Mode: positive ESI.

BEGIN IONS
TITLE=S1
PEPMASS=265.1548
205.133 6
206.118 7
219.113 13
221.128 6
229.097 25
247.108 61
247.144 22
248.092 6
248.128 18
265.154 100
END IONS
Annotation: Composition C14H21N2O3+; not identified further. This scan alone may not settle the call. Retention 7.5 min.

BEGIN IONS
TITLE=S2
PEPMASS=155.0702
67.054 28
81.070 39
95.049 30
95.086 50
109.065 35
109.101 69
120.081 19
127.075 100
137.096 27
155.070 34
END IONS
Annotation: Losses from the precursor: CO to 127.075, CH2O2 to 109.065, C2H4O2 to 95.049, C2H2O3 to 81.070. Small ions: 127.075 C7H11O2+, 120.081 C8H10N+, 109.065 C7H9O+, 95.086 C7H11+, 95.049 C6H7O+, 81.070 C6H9+, 67.054 C5H7+. Retention 7.3 min.

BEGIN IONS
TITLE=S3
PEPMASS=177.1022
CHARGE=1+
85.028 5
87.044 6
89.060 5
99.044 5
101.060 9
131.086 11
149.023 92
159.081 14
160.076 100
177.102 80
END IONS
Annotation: C10H13N2O+; most likely C10H12N2O as [M+H]+. No structure assigned. Retention 7.0 min.

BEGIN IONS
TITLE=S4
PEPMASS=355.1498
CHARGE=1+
91.057 29
245.082 20 C14H13O4+
285.010 24
291.085 30
291.120 19 C11H19N2O7+
309.094 20
319.080 23
337.091 24
337.139 31 C16H21N2O6+
355.151 100 C16H23N2O7+ precursor
END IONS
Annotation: Tentative composition C16H23N2O7+. Another ion of the same compound would help confirm this. (p = 0.82). Retention 7.8 min.

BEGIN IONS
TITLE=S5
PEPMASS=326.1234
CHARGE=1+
197.129 22
227.139 42
262.107 20 C14H16NO4+
266.138 19
280.117 19
280.153 19
290.102 26 C15H16NO5+
308.112 67 C15H18NO6+
308.146 27
326.122 100 C15H20NO7+ precursor
END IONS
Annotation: Tentatively O=C(O)CCCC(NC(Cc1ccc(O)cc1)C(=O)O)C(=O)O or a related isomer (C15H19NO7, [M+H]+). (p = 0.69). Retention 7.5 min.
Structure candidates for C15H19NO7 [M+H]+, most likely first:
- O=C(O)CCCC(NC(Cc1ccc(O)cc1)C(=O)O)C(=O)O (0.44)
- none of these (0.56)

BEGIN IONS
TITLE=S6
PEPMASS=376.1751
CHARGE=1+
86.097 1 C5H12N+
94.041 1 C6H6O+•
217.001 1
278.175 3 C16H24NO3+
323.113 1
338.059 2
358.093 1
358.137 3
358.168 3
376.176 100 C20H26NO6+ precursor
END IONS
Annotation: Tentative composition C20H26NO6+. (p = 0.56). Retention 7.7 min.

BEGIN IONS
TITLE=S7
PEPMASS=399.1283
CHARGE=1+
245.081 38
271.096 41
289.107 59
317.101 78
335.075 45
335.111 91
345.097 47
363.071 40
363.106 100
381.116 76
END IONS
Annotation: Losses from the precursor: 2 H2O to 363.106, 3 H2O to 345.097, CH2O2 + H2O to 335.111. Retention 7.9 min.

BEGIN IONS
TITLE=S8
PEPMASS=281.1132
120.081 8 C8H10N+
176.107 8 C11H14NO+
194.118 9 C11H16NO2+
221.092 9 C11H13N2O3+
235.108 11 C12H15N2O3+
249.123 9
263.103 29 C13H15N2O4+
263.139 33
264.123 10
281.113 100 C13H17N2O5+ precursor
END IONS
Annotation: C13H17N2O5+; most likely C13H16N2O5 as [M+H]+. No structure assigned. (p = 0.83). Retention 7.6 min.

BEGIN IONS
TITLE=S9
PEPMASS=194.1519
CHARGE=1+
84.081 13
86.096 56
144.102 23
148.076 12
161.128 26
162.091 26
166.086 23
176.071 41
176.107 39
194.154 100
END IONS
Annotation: C12H20NO+; most likely C12H19NO as [M+H]+. No structure assigned. Retention 7.6 min.

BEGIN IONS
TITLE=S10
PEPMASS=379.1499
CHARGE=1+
241.086 4 C15H13O3+
315.087 5 C17H15O6+
319.129 4 C16H19N2O5+
333.096 4
333.110 4
347.124 4 C17H19N2O6+
361.102 16
361.139 21 C18H21N2O6+
361.176 4
379.151 100 C18H23N2O7+ precursor
END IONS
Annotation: Tentative composition C18H23N2O7+. This spectrum alone may not be enough to confirm it. (p = 0.62). Retention 7.5 min.

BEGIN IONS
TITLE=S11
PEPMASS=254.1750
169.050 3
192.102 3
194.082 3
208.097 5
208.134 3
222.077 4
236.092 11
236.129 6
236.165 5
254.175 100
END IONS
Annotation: Tentative composition C14H24NO3+. This spectrum alone may not be enough to confirm it. Retention 7.4 min.

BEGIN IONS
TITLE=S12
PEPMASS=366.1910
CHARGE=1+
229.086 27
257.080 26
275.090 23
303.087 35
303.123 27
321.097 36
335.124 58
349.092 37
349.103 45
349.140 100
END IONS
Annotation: C19H28NO6+; most likely C19H24O6 as [M+NH4]+. No structure assigned. Much of the strong signal is not assigned to this ion. Retention 7.8 min.

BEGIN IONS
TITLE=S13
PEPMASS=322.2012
138.055 8 C7H8NO2+
144.066 2 C6H10NO3+
168.066 4 C8H10NO3+
186.076 3 C8H12NO4+
290.123 3
304.118 3
304.134 2
304.155 2
305.114 2
322.201 100 C18H28NO4+ precursor
END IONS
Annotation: Tentative composition C18H28NO4+. (p = 0.52). Retention 7.1 min.

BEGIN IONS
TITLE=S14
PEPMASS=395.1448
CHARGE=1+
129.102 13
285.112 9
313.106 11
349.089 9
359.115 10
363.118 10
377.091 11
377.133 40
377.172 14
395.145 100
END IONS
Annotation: Losses from the precursor: CH4O to 363.118. Small ions: 129.102 C6H13N2O+. Retention 7.8 min.

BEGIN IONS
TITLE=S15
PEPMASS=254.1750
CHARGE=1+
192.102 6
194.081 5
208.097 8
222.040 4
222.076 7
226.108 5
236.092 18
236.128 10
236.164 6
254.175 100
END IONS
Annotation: Tentative composition C14H24NO3+. This spectrum alone may not be enough to confirm it. Retention 7.8 min.

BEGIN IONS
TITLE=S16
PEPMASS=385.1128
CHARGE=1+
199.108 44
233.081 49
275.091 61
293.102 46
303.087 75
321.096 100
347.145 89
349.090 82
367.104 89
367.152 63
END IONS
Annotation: Reads as calcium adduct ion (CaC15H25N2O5S+). (p = 0.70). Retention 7.4 min.

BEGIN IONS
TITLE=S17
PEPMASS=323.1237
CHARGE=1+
166.098 4
263.103 3 C13H15N2O4+
273.087 5 C14H13N2O4+
277.120 5
287.103 16 C15H15N2O4+
291.097 5 C14H15N2O5+
305.114 23 C15H17N2O5+
305.150 9
306.098 3 C15H16NO6+
323.124 100 C15H19N2O6+ precursor
END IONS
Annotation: C15H19N2O6+; most likely C15H18N2O6 as [M+H]+. No structure assigned. (p = 0.86). Retention 7.6 min.

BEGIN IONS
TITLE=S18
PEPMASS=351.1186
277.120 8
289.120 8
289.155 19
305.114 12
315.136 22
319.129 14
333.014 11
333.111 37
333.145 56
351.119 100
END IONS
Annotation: Tentative composition C16H19N2O7+. Another ion of the same compound would help confirm this. Retention 7.4 min.

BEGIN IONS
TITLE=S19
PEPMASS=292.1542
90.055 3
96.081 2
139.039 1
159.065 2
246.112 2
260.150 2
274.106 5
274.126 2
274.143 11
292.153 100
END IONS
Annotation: Composition C16H22NO4+; not identified further. Retention 7.0 min.

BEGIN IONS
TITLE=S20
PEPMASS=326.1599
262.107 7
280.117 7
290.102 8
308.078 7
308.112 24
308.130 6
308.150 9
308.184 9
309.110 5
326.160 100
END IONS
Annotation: Tentative composition C16H24NO6+. Retention 7.3 min.

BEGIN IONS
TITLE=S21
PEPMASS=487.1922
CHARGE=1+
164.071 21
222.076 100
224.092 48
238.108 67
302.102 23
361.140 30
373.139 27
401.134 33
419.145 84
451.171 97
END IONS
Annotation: Losses from the precursor: 2 H2O to 451.171. Candidate ion formulas, none certain: C21H31N2O11+, score 0.78. Assuming C21H31N2O11+: fragments: 451.171 C21H27N2O9+, 419.145 C20H23N2O8+, 401.134 C20H21N2O7+, 373.139 C19H21N2O6+, 361.140 C18H21N2O6+, 238.108 C12H16NO4+, 224.092 C11H14NO4+, 222.076 C11H12NO4+, 164.071 C9H10NO2+. Retention 7.2 min.

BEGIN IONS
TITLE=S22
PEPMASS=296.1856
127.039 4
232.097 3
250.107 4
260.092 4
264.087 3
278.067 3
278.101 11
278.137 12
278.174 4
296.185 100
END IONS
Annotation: Tentative composition C16H26NO4+. Another ion of the same compound would help confirm this. Retention 7.1 min.

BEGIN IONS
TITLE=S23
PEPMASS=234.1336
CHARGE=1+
111.044 33 C6H7O2+
125.060 33 C7H9O2+
128.071 41 C6H10NO2+
140.071 33 C7H10NO2+
142.086 56 C7H12NO2+
160.097 33 C7H14NO3+
170.081 41 C8H12NO3+
184.097 59 C9H14NO3+
202.107 100 C9H16NO4+
216.102 30
END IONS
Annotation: Tentatively N-(4-hydroxy-2,5-dimethoxy-6-methyloxan-3-yl)acetamide, COC1OC(C)C(OC)C(O)C1NC(C)=O or a related isomer (C10H19NO5, [M+H]+). Class: Organooxygen compounds. (p = 0.50). Retention 7.2 min.

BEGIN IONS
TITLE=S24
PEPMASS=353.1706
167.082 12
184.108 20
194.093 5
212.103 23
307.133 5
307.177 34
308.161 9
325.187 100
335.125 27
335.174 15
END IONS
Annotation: Tentative composition C17H25N2O6+. This spectrum alone may not be enough to confirm it. Retention 7.3 min.

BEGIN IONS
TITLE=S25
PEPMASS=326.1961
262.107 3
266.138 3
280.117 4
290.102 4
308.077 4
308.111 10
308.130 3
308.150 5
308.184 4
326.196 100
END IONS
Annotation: Not annotated. Retention 7.4 min.

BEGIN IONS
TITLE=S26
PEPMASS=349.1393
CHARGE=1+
140.107 5 C8H14NO+
182.081 3 C9H12NO3+
217.105 7
303.098 2 C15H15N2O5+
303.135 4 C16H19N2O4+
305.150 3 C16H21N2O4+
331.095 5
331.129 15 C17H19N2O5+
331.166 9
349.141 100 C17H21N2O6+ precursor
END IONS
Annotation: C17H21N2O6+; most likely C17H20N2O6 as [M+H]+. No structure assigned. (p = 0.85). Retention 7.1 min.

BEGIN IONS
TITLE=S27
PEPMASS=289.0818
184.076 3 C12H10NO+
227.082 10 C13H11N2O2+
229.119 2
243.101 2
243.114 3
245.092 2
245.129 2
271.071 70 C14H11N2O4+
271.107 5
289.082 100 C14H13N2O5+ precursor
END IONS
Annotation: Tentative composition C14H13N2O5+. (p = 0.89). Retention 7.6 min.

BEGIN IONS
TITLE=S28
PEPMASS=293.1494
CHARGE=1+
136.076 4 C8H10NO+
143.094 3
193.139 3
231.149 10 C14H19N2O+
247.109 2 C13H15N2O3+
247.144 3 C14H19N2O2+
249.160 5 C14H21N2O2+
275.103 6
275.139 12 C15H19N2O3+
293.150 100 C15H21N2O4+ precursor
END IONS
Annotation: C15H21N2O4+; most likely C15H20N2O4 as [M+H]+. No structure assigned. (p = 0.78). Retention 7.7 min.

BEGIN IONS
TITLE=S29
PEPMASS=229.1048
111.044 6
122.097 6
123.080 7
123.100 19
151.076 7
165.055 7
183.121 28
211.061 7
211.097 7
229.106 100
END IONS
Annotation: Small ions: 122.097 C8H12N+. Retention 7.8 min.

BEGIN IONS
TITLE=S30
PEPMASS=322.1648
126.055 6 C6H8NO2+
138.055 14 C7H8NO2+
144.066 4 C6H10NO3+
168.066 8 C8H10NO3+
186.076 6 C8H12NO4+
290.125 6
304.118 7
304.135 4
305.114 5
322.164 100 C17H24NO5+ precursor
END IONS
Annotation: Tentative composition C17H24NO5+. (p = 0.82). Retention 7.1 min.

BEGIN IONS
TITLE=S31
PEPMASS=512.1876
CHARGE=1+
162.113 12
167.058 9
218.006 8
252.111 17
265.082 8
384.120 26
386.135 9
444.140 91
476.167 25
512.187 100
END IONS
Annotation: Reads as calcium adduct ion (CaC18H36N2O12+). (p = 0.55). Retention 7.2 min.

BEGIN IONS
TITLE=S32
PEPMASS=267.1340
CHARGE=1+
150.077 4
166.086 4 C9H12NO2+
179.082 5 C9H11N2O2+
205.134 4 C12H17N2O+
221.128 5 C12H17N2O2+
231.113 9 C13H15N2O2+
249.087 8
249.123 23 C13H17N2O3+
250.108 5 C13H16NO4+
267.134 100 C13H19N2O4+ precursor
END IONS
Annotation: C13H19N2O4+; most likely C13H18N2O4 as [M+H]+. No structure assigned. (p = 0.72). Retention 7.2 min.

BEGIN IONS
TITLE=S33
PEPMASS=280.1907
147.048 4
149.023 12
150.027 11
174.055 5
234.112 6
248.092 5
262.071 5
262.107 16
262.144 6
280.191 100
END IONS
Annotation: Tentative composition C16H26NO3+. This spectrum alone may not be enough to confirm it. Retention 7.6 min.

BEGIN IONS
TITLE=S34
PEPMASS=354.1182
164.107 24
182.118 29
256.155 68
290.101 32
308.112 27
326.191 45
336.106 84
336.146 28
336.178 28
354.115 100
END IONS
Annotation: Tentative composition C16H20NO8+. Retention 7.6 min.

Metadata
Listed for the study as a whole: Synechococcus, environmental samples
Mass spectrometer: Q Exactive HF
Preparation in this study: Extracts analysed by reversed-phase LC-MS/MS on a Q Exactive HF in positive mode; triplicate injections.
This injection: method: positive mode LC-MS/MS, Q Exactive HF; material: marine dissolved organic matter
Title: DOM Interlab-LCMS 2021 - Lab24
